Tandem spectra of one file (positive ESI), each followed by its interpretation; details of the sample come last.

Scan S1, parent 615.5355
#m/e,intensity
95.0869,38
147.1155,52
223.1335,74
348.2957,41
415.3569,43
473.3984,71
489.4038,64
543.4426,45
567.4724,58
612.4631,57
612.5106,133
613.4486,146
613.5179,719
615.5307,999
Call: Ion formula probably C40H71O4+. RT = 760 s

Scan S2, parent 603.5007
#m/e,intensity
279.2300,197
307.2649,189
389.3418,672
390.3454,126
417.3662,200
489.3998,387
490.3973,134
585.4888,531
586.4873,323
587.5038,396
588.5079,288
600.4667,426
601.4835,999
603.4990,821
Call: Ion formula probably C38H67O5+. A better scan would help confirm this. RT = 762 s

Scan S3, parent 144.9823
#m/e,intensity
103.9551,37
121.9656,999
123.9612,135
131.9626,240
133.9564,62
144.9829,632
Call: Likely inorganic or metal-containing ion. RT = 762 s

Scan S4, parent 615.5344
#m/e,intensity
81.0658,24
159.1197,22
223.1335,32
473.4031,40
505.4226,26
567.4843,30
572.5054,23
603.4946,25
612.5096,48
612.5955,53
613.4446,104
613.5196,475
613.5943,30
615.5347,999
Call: Ion formula probably C40H71O4+. A better scan would help confirm this. RT = 764 s

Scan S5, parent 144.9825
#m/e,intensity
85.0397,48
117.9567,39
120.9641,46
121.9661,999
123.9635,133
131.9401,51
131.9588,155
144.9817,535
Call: Likely inorganic or metal-containing ion. RT = 765 s

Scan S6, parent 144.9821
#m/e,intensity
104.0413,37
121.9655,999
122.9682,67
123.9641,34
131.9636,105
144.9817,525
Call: Likely inorganic or metal-containing ion. RT = 766 s

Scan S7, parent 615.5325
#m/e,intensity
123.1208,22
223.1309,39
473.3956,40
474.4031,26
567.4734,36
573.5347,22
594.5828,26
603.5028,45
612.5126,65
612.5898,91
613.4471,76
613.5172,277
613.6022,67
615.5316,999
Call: Ion formula probably C40H71O4+. A better scan would help confirm this. RT = 767 s

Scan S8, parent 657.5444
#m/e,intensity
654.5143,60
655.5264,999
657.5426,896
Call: Composition C40H74NaO5+; not identified further. RT = 767 s

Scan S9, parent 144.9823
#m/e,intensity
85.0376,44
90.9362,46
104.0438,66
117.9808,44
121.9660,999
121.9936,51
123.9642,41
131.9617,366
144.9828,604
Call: Likely inorganic or metal-containing ion. RT = 768 s

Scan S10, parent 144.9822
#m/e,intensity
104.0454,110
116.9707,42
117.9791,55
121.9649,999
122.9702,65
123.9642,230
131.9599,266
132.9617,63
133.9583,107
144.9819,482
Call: Likely inorganic or metal-containing ion. RT = 769 s

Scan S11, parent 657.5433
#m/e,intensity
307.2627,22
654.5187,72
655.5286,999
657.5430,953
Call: Composition C40H74NaO5+; not identified further. RT = 771 s

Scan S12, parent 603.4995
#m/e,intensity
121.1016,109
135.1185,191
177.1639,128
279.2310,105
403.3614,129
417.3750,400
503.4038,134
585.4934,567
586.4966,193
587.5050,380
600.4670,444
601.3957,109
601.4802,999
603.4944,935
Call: Composition C38H67O5+; not identified further. RT = 771 s

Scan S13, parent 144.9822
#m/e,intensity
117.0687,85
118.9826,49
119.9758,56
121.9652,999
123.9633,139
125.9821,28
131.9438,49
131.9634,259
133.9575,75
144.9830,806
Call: Likely inorganic or metal-containing ion. RT = 771 s

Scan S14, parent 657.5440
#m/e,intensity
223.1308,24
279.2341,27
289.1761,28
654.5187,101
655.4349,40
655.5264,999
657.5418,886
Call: Ion formula probably C40H74NaO5+. A better scan would help confirm this. RT = 772 s

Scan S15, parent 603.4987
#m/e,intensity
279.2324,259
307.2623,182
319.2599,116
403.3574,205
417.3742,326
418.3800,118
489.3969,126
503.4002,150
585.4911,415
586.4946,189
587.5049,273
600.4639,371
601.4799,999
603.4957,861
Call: Ion formula probably C38H67O5+. RT = 772 s

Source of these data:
Sample origin: Mus musculus
MS platform: maXis
Study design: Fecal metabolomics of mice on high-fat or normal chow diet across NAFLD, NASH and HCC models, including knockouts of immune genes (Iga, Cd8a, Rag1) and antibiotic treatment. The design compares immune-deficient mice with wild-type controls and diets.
Sample metadata: genotype: Iga knockout; material: feces; strain: C57Bl/6; treatment: high-fat diet; method: reverse phase C18, ESI positive, maXis Impact HD; health: obese no IgA; extract: ethanol-water (9:1); antibiotics: none; time: 11 months
Study: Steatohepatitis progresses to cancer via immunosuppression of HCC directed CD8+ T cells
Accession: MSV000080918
